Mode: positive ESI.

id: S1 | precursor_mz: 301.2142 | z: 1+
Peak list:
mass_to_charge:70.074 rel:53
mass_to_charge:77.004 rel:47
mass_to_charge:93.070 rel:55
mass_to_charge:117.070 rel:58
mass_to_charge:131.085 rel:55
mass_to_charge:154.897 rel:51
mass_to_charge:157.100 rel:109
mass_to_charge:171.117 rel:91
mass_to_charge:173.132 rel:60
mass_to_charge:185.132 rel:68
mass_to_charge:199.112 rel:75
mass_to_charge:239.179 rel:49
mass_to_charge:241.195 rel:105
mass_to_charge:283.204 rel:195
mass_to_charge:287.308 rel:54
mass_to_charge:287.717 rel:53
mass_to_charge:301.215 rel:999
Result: Best ion formula, uncertain: C20H29O2+. RT = 266 s.
Peak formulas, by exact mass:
- m/z 301.215 C20H29O2+ precursor
- m/z 241.195 C18H25+ (C2H4O2 lost)
- m/z 239.179 C18H23+ (C2H6O2 lost)
- m/z 199.112 C14H15O+ (C6H14O lost)
- m/z 185.132 C14H17+ (C6H12O2 lost)
- m/z 173.132 C13H17+ (C7H12O2 lost)
- m/z 171.117 C13H15+ (C7H14O2 lost)
- m/z 157.100 C12H13+ (C8H16O2 lost)
- m/z 131.085 C10H11+ (C10H18O2 lost)
- m/z 117.070 C9H9+ (C11H20O2 lost)
- m/z 93.070 C7H9+

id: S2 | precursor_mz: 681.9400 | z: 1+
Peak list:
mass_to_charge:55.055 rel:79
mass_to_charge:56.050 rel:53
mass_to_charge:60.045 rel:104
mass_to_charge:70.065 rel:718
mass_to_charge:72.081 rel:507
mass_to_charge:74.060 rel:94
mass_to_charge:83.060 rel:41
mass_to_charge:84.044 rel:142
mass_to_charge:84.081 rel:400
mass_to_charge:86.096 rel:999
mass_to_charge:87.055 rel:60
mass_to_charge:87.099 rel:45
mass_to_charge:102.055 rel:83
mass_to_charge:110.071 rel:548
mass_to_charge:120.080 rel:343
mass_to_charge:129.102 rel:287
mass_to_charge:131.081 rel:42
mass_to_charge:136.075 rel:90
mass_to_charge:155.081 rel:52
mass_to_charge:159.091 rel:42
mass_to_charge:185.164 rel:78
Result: By mass alone: 155.081 C7H11N2O2+, 136.075 C8H10NO+, 129.102 C6H13N2O+, 120.080 C8H10N+, 110.071 C5H8N3+, 102.055 C4H8NO2+, 87.055 C3H7N2O+, 86.096 C5H12N+, 84.081 C5H10N+, 84.044 C4H6NO+, 74.060 C3H8NO+, 72.081 C4H10N+, 70.065 C4H8N+, 60.045 C2H6NO+, 56.050 C3H6N+, 55.055 C4H7+. Commonly read as 120.080 (phenylalanine immonium), 110.071 (histidine immonium), 86.096 (leucine or isoleucine immonium), though other structures fit. No formula scored well. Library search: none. RT = 271 s

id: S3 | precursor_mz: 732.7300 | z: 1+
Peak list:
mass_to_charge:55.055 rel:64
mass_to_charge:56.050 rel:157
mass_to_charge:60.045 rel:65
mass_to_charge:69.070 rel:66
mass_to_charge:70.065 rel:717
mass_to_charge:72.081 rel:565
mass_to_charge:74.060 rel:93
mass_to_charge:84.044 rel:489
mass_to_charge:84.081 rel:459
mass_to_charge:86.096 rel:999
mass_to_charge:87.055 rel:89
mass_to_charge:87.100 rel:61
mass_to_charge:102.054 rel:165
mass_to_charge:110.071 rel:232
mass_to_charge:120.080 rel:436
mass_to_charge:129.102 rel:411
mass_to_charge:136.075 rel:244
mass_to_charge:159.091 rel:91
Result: By mass alone: 159.091 C10H11N2+, 136.075 C8H10NO+, 129.102 C6H13N2O+, 120.080 C8H10N+, 110.071 C5H8N3+, 102.054 C4H8NO2+, 87.055 C3H7N2O+, 86.096 C5H12N+, 84.081 C5H10N+, 84.044 C4H6NO+, 74.060 C3H8NO+, 72.081 C4H10N+, 70.065 C4H8N+, 69.070 C5H9+, 60.045 C2H6NO+, 56.050 C3H6N+, 55.055 C4H7+. Commonly read as 136.075 (tyrosine immonium), 120.080 (phenylalanine immonium), 110.071 (histidine immonium), though other structures fit. Formula candidates: C47H94N3O2+, score 0.15. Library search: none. RT = 272 s

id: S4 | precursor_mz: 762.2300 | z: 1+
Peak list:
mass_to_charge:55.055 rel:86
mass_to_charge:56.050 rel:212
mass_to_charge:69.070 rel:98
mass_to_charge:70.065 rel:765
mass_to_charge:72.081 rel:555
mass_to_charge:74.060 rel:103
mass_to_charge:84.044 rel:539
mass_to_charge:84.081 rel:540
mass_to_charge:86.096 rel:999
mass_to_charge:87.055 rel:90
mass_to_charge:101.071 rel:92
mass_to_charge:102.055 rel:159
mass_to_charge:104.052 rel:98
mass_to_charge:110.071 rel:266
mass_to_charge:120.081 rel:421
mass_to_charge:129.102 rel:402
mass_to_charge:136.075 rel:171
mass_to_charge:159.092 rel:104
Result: By mass alone: 159.092 C10H11N2+, 136.075 C8H10NO+, 129.102 C6H13N2O+, 120.081 C8H10N+, 110.071 C5H8N3+, 102.055 C4H8NO2+, 101.071 C4H9N2O+, 87.055 C3H7N2O+, 86.096 C5H12N+, 84.081 C5H10N+, 84.044 C4H6NO+, 74.060 C3H8NO+, 72.081 C4H10N+, 70.065 C4H8N+, 69.070 C5H9+, 56.050 C3H6N+, 55.055 C4H7+. Commonly read as 136.075 (tyrosine immonium), 120.081 (phenylalanine immonium), 110.071 (histidine immonium), though other structures fit. No formula scored well. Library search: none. RT = 272 s

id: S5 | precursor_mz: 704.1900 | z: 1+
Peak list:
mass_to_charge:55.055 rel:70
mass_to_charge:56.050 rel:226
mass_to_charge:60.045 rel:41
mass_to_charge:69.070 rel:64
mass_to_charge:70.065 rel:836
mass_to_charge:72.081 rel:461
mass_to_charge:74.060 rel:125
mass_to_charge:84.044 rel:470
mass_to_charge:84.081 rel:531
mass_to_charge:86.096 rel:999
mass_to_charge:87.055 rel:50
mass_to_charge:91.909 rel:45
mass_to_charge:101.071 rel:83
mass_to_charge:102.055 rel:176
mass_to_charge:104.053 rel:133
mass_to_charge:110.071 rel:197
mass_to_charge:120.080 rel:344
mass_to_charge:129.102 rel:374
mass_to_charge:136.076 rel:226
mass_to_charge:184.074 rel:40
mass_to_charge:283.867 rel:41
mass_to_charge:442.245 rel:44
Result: By mass alone: 136.076 C8H10NO+, 129.102 C6H13N2O+, 120.080 C8H10N+, 110.071 C5H8N3+, 102.055 C4H8NO2+, 101.071 C4H9N2O+, 87.055 C3H7N2O+, 86.096 C5H12N+, 84.081 C5H10N+, 84.044 C4H6NO+, 74.060 C3H8NO+, 72.081 C4H10N+, 70.065 C4H8N+, 69.070 C5H9+, 56.050 C3H6N+, 55.055 C4H7+. Commonly read as 136.076 (tyrosine immonium), 120.080 (phenylalanine immonium), 110.071 (histidine immonium), though other structures fit. Formula candidates: C31H34N3O16+, score 0.11. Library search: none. RT = 273 s

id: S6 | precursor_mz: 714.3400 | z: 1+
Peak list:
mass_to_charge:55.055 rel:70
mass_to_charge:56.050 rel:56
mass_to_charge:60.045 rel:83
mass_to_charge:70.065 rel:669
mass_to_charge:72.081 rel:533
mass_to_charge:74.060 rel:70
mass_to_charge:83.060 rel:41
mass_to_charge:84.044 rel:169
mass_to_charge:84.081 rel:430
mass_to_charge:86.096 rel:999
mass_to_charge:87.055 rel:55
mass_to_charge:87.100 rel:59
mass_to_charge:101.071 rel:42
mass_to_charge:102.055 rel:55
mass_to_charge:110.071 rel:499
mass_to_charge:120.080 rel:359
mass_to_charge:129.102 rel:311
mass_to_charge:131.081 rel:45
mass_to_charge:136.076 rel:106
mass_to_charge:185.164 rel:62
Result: By mass alone: 136.076 C8H10NO+, 129.102 C6H13N2O+, 120.080 C8H10N+, 110.071 C5H8N3+, 102.055 C4H8NO2+, 87.055 C3H7N2O+, 86.096 C5H12N+, 84.081 C5H10N+, 84.044 C4H6NO+, 74.060 C3H8NO+, 72.081 C4H10N+, 70.065 C4H8N+, 60.045 C2H6NO+, 56.050 C3H6N+, 55.055 C4H7+. Commonly read as 120.080 (phenylalanine immonium), 110.071 (histidine immonium), 86.096 (leucine or isoleucine immonium), though other structures fit. No formula scored well. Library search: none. RT = 274 s

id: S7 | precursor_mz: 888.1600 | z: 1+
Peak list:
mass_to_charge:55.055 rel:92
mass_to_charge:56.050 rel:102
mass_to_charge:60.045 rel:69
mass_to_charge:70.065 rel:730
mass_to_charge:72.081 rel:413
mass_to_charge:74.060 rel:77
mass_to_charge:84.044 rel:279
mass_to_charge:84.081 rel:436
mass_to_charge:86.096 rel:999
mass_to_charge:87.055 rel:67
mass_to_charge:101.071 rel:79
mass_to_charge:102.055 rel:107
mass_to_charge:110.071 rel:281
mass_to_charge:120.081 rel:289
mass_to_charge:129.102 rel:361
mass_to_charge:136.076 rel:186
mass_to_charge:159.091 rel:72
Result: By mass alone: 159.091 C10H11N2+, 136.076 C8H10NO+, 129.102 C6H13N2O+, 120.081 C8H10N+, 110.071 C5H8N3+, 102.055 C4H8NO2+, 101.071 C4H9N2O+, 87.055 C3H7N2O+, 86.096 C5H12N+, 84.081 C5H10N+, 84.044 C4H6NO+, 74.060 C3H8NO+, 72.081 C4H10N+, 70.065 C4H8N+, 60.045 C2H6NO+, 56.050 C3H6N+, 55.055 C4H7+. Commonly read as 136.076 (tyrosine immonium), 120.081 (phenylalanine immonium), 110.071 (histidine immonium), though other structures fit. No formula scored well. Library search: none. RT = 274 s

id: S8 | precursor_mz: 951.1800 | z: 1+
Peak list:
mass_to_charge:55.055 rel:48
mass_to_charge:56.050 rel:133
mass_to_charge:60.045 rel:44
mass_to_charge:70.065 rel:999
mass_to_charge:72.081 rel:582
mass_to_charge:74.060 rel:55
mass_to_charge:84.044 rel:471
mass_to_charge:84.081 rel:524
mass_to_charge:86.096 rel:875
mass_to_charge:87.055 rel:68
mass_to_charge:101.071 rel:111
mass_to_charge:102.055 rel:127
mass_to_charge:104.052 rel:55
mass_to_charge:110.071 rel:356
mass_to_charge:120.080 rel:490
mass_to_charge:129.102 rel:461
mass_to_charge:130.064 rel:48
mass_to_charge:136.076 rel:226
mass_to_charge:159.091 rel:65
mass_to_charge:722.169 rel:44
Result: By mass alone: 159.091 C10H11N2+, 136.076 C8H10NO+, 129.102 C6H13N2O+, 120.080 C8H10N+, 110.071 C5H8N3+, 102.055 C4H8NO2+, 101.071 C4H9N2O+, 87.055 C3H7N2O+, 86.096 C5H12N+, 84.081 C5H10N+, 84.044 C4H6NO+, 74.060 C3H8NO+, 72.081 C4H10N+, 70.065 C4H8N+, 56.050 C3H6N+. Commonly read as 136.076 (tyrosine immonium), 120.080 (phenylalanine immonium), 110.071 (histidine immonium), though other structures fit. No formula scored well. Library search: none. RT = 277 s

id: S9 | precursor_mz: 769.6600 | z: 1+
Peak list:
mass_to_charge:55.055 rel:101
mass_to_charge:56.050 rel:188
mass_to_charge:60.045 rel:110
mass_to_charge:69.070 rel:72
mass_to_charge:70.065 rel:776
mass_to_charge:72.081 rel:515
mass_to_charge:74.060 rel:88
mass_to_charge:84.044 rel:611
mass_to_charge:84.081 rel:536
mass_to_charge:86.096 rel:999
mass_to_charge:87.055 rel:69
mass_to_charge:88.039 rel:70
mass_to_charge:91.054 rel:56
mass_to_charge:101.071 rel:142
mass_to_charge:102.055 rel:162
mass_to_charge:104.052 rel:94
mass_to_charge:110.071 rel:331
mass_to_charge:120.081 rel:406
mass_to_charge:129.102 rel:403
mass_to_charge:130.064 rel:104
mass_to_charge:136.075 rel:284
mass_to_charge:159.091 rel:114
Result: By mass alone: 159.091 C10H11N2+, 136.075 C8H10NO+, 130.064 C9H8N+, 129.102 C6H13N2O+, 120.081 C8H10N+, 110.071 C5H8N3+, 102.055 C4H8NO2+, 101.071 C4H9N2O+, 91.054 C7H7+, 88.039 C3H6NO2+, 87.055 C3H7N2O+, 86.096 C5H12N+, 84.081 C5H10N+, 84.044 C4H6NO+, 74.060 C3H8NO+, 72.081 C4H10N+, 70.065 C4H8N+, 69.070 C5H9+, 60.045 C2H6NO+, 56.050 C3H6N+, 55.055 C4H7+. Commonly read as 136.075 (tyrosine immonium), 120.081 (phenylalanine immonium), 110.071 (histidine immonium), though other structures fit. No formula scored well. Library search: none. RT = 280 s

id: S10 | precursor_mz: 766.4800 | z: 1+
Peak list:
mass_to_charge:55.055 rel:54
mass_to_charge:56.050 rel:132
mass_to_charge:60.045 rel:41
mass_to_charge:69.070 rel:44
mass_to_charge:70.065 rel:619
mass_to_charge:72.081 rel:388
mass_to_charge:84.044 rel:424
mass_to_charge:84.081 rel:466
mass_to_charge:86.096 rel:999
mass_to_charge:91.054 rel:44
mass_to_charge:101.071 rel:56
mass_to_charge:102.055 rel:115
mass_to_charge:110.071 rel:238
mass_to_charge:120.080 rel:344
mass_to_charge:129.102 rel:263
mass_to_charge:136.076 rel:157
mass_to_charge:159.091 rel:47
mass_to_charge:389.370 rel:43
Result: By mass alone: 136.076 C8H10NO+, 129.102 C6H13N2O+, 120.080 C8H10N+, 110.071 C5H8N3+, 102.055 C4H8NO2+, 101.071 C4H9N2O+, 86.096 C5H12N+, 84.081 C5H10N+, 84.044 C4H6NO+, 72.081 C4H10N+, 70.065 C4H8N+, 56.050 C3H6N+, 55.055 C4H7+. Commonly read as 136.076 (tyrosine immonium), 120.080 (phenylalanine immonium), 110.071 (histidine immonium), though other structures fit. No formula scored well. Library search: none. RT = 308 s

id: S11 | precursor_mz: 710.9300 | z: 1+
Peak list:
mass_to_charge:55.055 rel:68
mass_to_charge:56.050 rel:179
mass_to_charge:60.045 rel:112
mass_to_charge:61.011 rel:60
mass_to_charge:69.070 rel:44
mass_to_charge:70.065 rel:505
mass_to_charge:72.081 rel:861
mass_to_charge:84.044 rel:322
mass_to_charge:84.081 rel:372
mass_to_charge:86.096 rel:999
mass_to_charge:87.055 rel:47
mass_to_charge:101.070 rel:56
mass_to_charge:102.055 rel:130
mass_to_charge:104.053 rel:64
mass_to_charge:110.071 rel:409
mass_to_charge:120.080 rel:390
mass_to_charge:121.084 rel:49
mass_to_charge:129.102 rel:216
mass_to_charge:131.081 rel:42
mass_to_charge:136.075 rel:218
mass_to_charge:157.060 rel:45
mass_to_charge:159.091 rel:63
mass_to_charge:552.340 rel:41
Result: By mass alone: 159.091 C10H11N2+, 136.075 C8H10NO+, 129.102 C6H13N2O+, 120.080 C8H10N+, 110.071 C5H8N3+, 102.055 C4H8NO2+, 101.070 C4H9N2O+, 86.096 C5H12N+, 84.081 C5H10N+, 84.044 C4H6NO+, 72.081 C4H10N+, 70.065 C4H8N+, 60.045 C2H6NO+, 56.050 C3H6N+, 55.055 C4H7+. Commonly read as 136.075 (tyrosine immonium), 120.080 (phenylalanine immonium), 110.071 (histidine immonium), though other structures fit. No formula scored well. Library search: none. RT = 310 s

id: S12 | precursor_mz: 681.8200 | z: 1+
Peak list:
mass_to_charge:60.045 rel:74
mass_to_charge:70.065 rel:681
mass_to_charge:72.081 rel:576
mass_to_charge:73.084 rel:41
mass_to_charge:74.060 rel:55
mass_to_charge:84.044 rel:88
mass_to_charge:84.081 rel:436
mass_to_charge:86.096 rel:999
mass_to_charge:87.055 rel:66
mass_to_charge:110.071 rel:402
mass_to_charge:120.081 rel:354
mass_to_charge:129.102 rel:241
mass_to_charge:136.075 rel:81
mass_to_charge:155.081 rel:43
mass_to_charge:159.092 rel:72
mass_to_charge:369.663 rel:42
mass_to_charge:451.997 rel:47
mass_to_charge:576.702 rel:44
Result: By mass alone: 159.092 C10H11N2+, 136.075 C8H10NO+, 129.102 C6H13N2O+, 120.081 C8H10N+, 110.071 C5H8N3+, 87.055 C3H7N2O+, 86.096 C5H12N+, 84.081 C5H10N+, 84.044 C4H6NO+, 74.060 C3H8NO+, 72.081 C4H10N+, 70.065 C4H8N+, 60.045 C2H6NO+. Commonly read as 120.081 (phenylalanine immonium), 110.071 (histidine immonium), 86.096 (leucine or isoleucine immonium), though other structures fit. No formula scored well. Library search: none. RT = 313 s

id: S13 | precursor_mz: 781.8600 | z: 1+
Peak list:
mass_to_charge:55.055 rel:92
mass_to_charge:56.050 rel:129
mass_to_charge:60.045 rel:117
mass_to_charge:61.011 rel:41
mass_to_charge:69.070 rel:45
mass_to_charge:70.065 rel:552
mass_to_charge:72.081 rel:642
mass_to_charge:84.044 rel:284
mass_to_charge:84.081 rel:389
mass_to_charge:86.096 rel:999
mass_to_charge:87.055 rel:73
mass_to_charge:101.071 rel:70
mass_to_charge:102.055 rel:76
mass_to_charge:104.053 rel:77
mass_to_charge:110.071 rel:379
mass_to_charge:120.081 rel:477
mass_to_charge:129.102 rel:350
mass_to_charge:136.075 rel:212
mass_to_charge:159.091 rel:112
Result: By mass alone: 159.091 C10H11N2+, 136.075 C8H10NO+, 129.102 C6H13N2O+, 120.081 C8H10N+, 110.071 C5H8N3+, 102.055 C4H8NO2+, 101.071 C4H9N2O+, 87.055 C3H7N2O+, 86.096 C5H12N+, 84.081 C5H10N+, 84.044 C4H6NO+, 72.081 C4H10N+, 70.065 C4H8N+, 60.045 C2H6NO+, 56.050 C3H6N+, 55.055 C4H7+. Commonly read as 136.075 (tyrosine immonium), 120.081 (phenylalanine immonium), 110.071 (histidine immonium), though other structures fit. No formula scored well. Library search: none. RT = 318 s

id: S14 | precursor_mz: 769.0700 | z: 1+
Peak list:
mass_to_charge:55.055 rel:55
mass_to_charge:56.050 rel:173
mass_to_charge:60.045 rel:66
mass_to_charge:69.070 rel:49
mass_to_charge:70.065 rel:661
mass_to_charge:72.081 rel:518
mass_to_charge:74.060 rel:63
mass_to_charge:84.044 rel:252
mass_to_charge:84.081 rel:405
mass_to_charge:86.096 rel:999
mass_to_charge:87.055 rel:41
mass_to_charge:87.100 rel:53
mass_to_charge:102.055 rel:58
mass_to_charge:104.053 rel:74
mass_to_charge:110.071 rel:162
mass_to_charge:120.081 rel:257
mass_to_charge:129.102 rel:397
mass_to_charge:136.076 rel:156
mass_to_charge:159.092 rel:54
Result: By mass alone: 159.092 C10H11N2+, 136.076 C8H10NO+, 129.102 C6H13N2O+, 120.081 C8H10N+, 110.071 C5H8N3+, 102.055 C4H8NO2+, 86.096 C5H12N+, 84.081 C5H10N+, 84.044 C4H6NO+, 74.060 C3H8NO+, 72.081 C4H10N+, 70.065 C4H8N+, 60.045 C2H6NO+, 56.050 C3H6N+, 55.055 C4H7+. Commonly read as 136.076 (tyrosine immonium), 120.081 (phenylalanine immonium), 110.071 (histidine immonium), though other structures fit. No formula scored well. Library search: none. RT = 329 s

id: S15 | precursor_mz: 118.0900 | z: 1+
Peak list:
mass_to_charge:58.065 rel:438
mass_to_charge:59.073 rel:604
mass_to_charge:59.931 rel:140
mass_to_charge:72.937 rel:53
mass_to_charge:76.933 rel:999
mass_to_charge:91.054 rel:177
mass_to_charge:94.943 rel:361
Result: No formula scored well. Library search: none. RT = 335 s

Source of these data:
Sample origin: Mus musculus
Instrument: Q Exactive
Preparation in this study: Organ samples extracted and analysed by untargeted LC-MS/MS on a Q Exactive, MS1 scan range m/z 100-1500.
Sample: material: brain; sex: female
Dataset: ABX 3D Mouse Plates 22-28
